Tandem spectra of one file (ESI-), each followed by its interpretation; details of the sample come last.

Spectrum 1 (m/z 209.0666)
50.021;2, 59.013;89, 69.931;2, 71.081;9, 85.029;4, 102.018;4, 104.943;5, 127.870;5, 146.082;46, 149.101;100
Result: C7H13O7-; most likely C6H12O5 as [M+HCOO]-. No structure assigned. Much of the strong signal is not assigned to this ion.

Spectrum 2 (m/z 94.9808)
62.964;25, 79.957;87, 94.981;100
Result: [M-H]- of CH4O3S, probably Methanesulfonic acid, CS(=O)(=O)O. Class: Organic sulfonic acids and derivatives. Estimated probability 0.71.
Possible structures for CH4O3S [M-H]- (probability): Methanesulfonic acid, CS(=O)(=O)O, p=71%; not listed, p=29%

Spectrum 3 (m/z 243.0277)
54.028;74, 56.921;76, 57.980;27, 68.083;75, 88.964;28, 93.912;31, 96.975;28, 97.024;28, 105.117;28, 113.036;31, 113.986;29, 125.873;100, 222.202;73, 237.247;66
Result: Precursor loses C5H7NO3 to 113.986. Formula: undetermined. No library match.

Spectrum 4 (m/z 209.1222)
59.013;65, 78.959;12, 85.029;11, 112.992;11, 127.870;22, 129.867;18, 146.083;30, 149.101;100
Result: Precursor loses C2H4O2 to 149.101. Formula: undetermined. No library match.

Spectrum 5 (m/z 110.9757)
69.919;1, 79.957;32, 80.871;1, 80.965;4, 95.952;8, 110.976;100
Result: [M-H]- of CH4O4S, probably Methyl bisulfate, COS(=O)(=O)O. Class: Organic sulfuric acids and derivatives. Estimated probability 0.81.
Assigned peaks: 80.965 HO3S- loss of CH2O; 110.976 CH3O4S- precursor
Possible structures for CH4O4S [M-H]- (probability): Methyl bisulfate, COS(=O)(=O)O, p=81%; not listed, p=19%

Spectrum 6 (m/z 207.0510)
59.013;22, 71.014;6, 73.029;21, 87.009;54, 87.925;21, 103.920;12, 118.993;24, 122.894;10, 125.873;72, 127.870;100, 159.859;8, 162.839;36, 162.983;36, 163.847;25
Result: C7H11O7-; most likely C7H12O7 as [M-H]-. No structure assigned. Much of the strong signal is not assigned to this ion.

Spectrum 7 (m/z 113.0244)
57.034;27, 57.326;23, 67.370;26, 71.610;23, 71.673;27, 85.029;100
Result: C5H5O3-; most likely C5H6O3 as [M-H]-. No structure assigned. Class: Organooxygen compounds. Estimated probability 0.98.
Assigned peaks: 57.034 C3H5O- loss of C2O2; 85.029 C4H5O2- loss of CO
Possible structures for C5H6O3 [M-H]- (probability): CC1=C(O)C(=O)CO1, p=31%; 3-hydroxy-2-oxopent-3-enal, CC=C(O)C(=O)C=O, p=5%; 5-hydroxy-2-oxopent-3-enal, O=CC(=O)C=CCO, p=4%; CC1=COC(O)C1=O (in silico), p=3%; not listed, p=57%

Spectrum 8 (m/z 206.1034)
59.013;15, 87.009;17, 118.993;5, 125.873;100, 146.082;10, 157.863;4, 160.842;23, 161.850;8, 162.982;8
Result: Best ion formula, uncertain: C8H16NO5-. Much of the strong signal is not assigned to this ion.
